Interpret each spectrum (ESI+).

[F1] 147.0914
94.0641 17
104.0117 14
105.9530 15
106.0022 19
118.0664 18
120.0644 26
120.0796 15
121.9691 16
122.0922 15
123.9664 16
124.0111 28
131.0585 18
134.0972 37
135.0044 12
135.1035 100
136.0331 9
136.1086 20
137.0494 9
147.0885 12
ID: Precursor loses HCN to 120.0796. Retention time: 11.3 min.

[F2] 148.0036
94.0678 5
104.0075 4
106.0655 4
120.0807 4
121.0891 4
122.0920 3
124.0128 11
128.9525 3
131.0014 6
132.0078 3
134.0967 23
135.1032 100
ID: Best ion formula, uncertain: C2H7NNaO3S+. Some main peaks are unassigned, so the spectrum may be mixed. Retention time: 7.6 min.

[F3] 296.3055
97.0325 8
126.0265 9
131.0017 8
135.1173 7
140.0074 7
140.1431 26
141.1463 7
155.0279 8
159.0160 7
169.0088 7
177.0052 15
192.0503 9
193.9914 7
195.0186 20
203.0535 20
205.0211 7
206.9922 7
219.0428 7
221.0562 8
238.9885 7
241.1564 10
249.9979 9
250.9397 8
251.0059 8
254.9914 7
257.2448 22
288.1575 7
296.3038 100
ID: Low-mass fragments fit 140.1431 C9H18N+. Retention time: 0.3 min.

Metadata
Organism or sample type: Streptococcus infantis
Instrument: maXis
Run details: material: biofilm extract
Dataset: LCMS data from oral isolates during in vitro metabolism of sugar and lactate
Keywords: oral bacteria
